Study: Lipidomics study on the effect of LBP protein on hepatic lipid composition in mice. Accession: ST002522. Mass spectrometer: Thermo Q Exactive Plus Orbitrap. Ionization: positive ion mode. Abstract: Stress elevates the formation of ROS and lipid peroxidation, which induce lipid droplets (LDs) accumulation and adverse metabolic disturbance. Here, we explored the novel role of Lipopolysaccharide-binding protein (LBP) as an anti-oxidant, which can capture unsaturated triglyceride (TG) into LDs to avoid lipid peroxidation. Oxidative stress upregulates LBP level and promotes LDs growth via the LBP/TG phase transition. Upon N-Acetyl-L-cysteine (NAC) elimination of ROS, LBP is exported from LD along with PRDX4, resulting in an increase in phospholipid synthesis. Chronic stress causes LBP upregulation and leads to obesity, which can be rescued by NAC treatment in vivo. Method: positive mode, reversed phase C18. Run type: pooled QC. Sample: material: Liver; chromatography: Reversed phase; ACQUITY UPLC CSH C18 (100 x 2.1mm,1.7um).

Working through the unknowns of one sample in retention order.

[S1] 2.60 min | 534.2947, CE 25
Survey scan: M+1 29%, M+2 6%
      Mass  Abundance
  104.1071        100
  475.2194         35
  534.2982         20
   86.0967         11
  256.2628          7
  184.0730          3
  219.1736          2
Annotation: Likely the lipid LPC 16:0 (C24H50NO7P, [M+K]+).
Fragment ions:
  86.0967 C5H12N+
  104.1071 C5H14NO+
  256.2628 C16H34NO+
  534.2982 C24H50KNO7P+ precursor

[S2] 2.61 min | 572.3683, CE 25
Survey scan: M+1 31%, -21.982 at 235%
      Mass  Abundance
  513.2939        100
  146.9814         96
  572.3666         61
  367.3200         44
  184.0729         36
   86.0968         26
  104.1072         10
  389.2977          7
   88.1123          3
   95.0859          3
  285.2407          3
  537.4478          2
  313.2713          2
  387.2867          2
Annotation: C28H56NNaO7P+; most likely C28H56NO7P as [M+Na]+. No structure assigned. Class: Glycerophospholipids.
Fragment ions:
  86.0968 C5H12N+
  104.1072 C5H14NO+
  146.9814 C2H5NaO4P+
  513.2939 C25H47NaO7P+
  572.3666 C28H56NNaO7P+ precursor

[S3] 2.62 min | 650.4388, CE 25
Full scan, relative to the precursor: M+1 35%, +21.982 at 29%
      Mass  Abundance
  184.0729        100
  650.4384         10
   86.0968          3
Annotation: A weak lead: PC 25:1;O, C33H64NO9P, [M+H]+.
Fragment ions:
  184.0729 C5H15NO4P+
  650.4384 C33H65NO9P+ precursor

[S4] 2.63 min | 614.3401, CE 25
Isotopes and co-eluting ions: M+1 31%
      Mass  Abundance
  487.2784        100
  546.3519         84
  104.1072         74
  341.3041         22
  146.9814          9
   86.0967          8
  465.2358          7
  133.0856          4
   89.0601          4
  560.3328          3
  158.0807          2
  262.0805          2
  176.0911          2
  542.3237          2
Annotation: By mass alone: 104.1072 C5H14NO+, 86.0967 C5H12N+. Commonly read as 104.1072 (choline), though other structures fit.

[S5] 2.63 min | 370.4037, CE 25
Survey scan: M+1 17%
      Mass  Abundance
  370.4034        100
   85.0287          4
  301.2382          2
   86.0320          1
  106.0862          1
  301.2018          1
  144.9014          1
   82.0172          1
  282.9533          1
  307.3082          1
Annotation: By mass alone: 106.0862 C4H12NO2+, 85.0287 C4H5O2+.

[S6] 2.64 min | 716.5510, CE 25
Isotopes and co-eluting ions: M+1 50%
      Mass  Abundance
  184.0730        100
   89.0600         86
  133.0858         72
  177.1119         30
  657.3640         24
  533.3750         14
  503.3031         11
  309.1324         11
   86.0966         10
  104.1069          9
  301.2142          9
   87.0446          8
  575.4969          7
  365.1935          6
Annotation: By mass alone: 104.1069 C5H14NO+, 89.0600 C4H9O2+, 87.0446 C4H7O2+, 86.0966 C5H12N+. Commonly read as 89.0600 (polyethylene glycol unit), though other structures fit.

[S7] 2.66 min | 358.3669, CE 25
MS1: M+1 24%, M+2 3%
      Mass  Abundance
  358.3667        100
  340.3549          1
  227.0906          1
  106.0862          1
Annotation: Tentative composition C22H48NO2+.

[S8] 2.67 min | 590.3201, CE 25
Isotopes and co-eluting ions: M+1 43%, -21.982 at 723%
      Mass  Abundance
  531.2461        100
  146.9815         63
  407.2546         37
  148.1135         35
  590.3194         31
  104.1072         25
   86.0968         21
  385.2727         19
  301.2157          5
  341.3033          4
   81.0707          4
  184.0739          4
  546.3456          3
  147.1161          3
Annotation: The ion is C30H50NNaO7P+. Class: Glycerophospholipids.
Fragment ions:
  86.0968 C5H12N+
  104.1072 C5H14NO+
  146.9815 C2H5NaO4P+
  590.3194 C30H50NNaO7P+ precursor

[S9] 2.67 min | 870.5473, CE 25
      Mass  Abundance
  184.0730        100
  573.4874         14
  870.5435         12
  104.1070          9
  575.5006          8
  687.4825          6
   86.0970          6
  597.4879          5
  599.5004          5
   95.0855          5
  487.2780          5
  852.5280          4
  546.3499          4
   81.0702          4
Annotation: By mass alone: 104.1070 C5H14NO+, 86.0970 C5H12N+.

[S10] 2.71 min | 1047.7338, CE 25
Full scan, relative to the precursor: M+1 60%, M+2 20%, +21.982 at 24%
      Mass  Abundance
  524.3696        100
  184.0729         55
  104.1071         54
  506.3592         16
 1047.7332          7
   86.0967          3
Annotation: The ion is C52H109N2O14P2+. Class: Glycerophospholipids.
Fragment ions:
  104.1071 C5H14NO+
  184.0729 C5H15NO4P+
  506.3592 C26H53NO6P+
  1047.7332 C52H109N2O14P2+ precursor

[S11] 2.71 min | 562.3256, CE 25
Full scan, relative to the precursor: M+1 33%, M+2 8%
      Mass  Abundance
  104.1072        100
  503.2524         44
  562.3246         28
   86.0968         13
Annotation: A weak lead: LPC 18:0, C26H54NO7P, [M+K]+.
Fragment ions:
  86.0968 C5H12N+
  104.1072 C5H14NO+
  503.2524 C23H45KO7P+
  562.3246 C26H54KNO7P+ precursor

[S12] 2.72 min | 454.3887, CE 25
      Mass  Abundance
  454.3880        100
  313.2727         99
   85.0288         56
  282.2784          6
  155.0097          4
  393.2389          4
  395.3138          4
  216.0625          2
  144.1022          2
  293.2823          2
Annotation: The ion is C27H52NO4+. A better scan would help confirm this. The spectrum may be mixed.

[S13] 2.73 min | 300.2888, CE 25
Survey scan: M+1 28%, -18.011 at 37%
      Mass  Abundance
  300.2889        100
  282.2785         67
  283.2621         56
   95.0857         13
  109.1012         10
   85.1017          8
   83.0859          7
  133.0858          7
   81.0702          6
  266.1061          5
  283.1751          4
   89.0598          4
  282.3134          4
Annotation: Likely Palmitoylethanolamide, CCCCCCCCCCCCCCCC(=O)NCCO or a close isomer (C18H37NO2, [M+H]+). Class: Organonitrogen compounds.
Candidates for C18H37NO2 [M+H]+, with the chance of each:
  Palmitoylethanolamide, CCCCCCCCCCCCCCCC(=O)NCCO: 74%
  2-aminoethyl hexadecanoate, CCCCCCCCCCCCCCCC(=O)OCCN: 4%
  other: 22%
Fragment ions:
  81.0702 C6H9+
  83.0859 C6H11+
  85.1017 C6H13+
  95.0857 C7H11+
  109.1012 C8H13+
  282.2785 C18H36NO+
  300.2889 C18H38NO2+ precursor

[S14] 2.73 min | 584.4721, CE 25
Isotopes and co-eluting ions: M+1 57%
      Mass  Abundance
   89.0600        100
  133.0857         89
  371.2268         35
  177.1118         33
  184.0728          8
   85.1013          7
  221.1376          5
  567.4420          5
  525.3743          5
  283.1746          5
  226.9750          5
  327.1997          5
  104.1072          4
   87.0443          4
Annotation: [M+NH4]+ of C30H62O9; a weak lead is CCCCCCCCCCCCCCOCCOCCOCCOCCOCCOCCOCCOCCO or something close to it. Class: Organooxygen compounds.
Candidates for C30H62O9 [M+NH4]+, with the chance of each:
  CCCCCCCCCCCCCCOCCOCCOCCOCCOCCOCCOCCOCCO: 58%
  other: 42%
Fragment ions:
  85.1013 C6H13+
  87.0443 C4H7O2+
  89.0600 C4H9O2+
  133.0857 C6H13O3+
  177.1118 C8H17O4+
  283.1746 C12H27O7+
  371.2268 C16H35O9+

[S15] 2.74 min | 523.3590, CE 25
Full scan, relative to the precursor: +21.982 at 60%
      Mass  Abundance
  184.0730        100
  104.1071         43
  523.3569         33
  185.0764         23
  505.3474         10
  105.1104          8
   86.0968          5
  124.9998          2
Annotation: The ion is C26H53NO7P+. Class: Glycerophospholipids. The selected precursor is its M+1 isotope peak.

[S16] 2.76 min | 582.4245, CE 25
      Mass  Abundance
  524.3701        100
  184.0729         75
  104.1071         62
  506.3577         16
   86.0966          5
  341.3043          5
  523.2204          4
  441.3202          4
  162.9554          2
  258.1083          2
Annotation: By mass alone: 104.1071 C5H14NO+, 86.0966 C5H12N+. Commonly read as 104.1071 (choline), though other structures fit.

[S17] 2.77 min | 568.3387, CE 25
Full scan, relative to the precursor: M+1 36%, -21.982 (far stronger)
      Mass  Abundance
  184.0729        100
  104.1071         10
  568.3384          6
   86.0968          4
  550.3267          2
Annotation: Likely the lipid LPC 22:6 (C30H50NO7P, [M+H]+).
Fragment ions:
  86.0968 C5H12N+
  104.1071 C5H14NO+
  184.0729 C5H15NO4P+
  568.3384 C30H51NO7P+ precursor

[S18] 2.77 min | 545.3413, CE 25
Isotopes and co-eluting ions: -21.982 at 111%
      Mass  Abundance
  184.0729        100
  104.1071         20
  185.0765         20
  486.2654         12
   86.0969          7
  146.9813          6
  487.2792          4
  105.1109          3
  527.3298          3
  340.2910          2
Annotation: A weak lead: LPC 20:4, C28H50NO7P, [M+H]+. The selected precursor is its M+1 isotope peak.

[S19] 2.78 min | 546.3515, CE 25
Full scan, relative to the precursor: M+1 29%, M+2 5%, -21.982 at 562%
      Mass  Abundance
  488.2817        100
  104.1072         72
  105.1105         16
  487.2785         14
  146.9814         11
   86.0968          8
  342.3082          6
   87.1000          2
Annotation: The ion is C26H54NNaO7P+. A better scan would help confirm this. Much of the strong signal is not assigned to this ion.

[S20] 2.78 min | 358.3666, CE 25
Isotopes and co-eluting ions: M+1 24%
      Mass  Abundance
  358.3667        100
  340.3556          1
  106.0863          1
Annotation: The ion is C22H48NO2+. A better scan would help confirm this.

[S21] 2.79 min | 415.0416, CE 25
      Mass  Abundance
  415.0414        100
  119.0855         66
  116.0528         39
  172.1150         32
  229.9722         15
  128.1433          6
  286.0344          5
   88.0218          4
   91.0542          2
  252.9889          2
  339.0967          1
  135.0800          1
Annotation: By mass alone: 128.1433 C8H18N+, 119.0855 C9H11+.

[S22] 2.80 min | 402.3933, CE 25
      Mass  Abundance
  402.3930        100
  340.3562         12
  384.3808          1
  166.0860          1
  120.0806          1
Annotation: Tentative composition C24H52NO3+. A better scan would help confirm this.

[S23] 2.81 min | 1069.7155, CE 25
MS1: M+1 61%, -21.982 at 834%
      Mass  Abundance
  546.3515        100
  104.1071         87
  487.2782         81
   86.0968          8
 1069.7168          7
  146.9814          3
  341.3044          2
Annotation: The ion is C52H108N2NaO14P2+. Class: Glycerophospholipids.
Fragment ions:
  86.0968 C5H12N+
  104.1071 C5H14NO+
  1069.7168 C52H108N2NaO14P2+ precursor

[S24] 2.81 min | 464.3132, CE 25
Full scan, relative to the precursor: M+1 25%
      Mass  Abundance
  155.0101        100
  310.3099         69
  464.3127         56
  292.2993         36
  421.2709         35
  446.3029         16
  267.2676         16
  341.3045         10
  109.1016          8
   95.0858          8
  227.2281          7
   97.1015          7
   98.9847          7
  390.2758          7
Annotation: C23H47NO6P+; most likely C23H46NO6P as [M+H]+. No structure assigned. Class: Glycerophospholipids.
Fragment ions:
  95.0858 C7H11+
  97.1015 C7H13+
  98.9847 H4O4P+
  109.1016 C8H13+
  155.0101 C3H8O5P+
  267.2676 C18H35O+
  292.2993 C20H38N+
  310.3099 C20H40NO+
  341.3045 C21H41O3+
  390.2758 C20H41NO4P+
  421.2709 C21H42O6P+
  446.3029 C23H45NO5P+
  464.3127 C23H47NO6P+ precursor

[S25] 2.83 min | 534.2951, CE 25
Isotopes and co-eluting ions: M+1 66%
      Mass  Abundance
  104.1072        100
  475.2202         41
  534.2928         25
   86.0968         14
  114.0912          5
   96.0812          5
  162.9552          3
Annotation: By mass alone: 104.1072 C5H14NO+, 96.0812 C6H10N+, 86.0968 C5H12N+. Commonly read as 104.1072 (choline), though other structures fit.

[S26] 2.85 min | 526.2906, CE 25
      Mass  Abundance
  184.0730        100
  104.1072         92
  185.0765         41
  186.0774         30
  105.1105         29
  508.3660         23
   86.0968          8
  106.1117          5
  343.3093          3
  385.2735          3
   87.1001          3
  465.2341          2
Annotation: Tentative composition C27H45NO7P+. This spectrum alone may not be enough to confirm it. The spectrum may be mixed.
Fragment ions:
  86.0968 C5H12N+
  104.1072 C5H14NO+
  184.0730 C5H15NO4P+

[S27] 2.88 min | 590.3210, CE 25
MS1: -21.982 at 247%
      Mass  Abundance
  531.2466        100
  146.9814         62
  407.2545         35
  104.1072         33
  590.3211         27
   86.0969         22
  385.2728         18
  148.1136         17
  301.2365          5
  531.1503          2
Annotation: The ion is C30H50NNaO7P+. Class: Glycerophospholipids.
Fragment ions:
  86.0969 C5H12N+
  104.1072 C5H14NO+
  146.9814 C2H5NaO4P+
  301.2365 C17H33O4+
  407.2545 C18H41NaO6P+
  590.3211 C30H50NNaO7P+ precursor

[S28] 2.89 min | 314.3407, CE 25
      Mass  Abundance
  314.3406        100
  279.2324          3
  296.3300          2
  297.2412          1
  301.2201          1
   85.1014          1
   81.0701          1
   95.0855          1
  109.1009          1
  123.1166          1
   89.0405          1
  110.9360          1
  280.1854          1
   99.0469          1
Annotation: Tentative composition C20H44NO+. A better scan would help confirm this.

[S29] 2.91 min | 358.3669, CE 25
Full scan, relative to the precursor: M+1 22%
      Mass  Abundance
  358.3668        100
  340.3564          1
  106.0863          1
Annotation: The ion is C22H48NO2+.
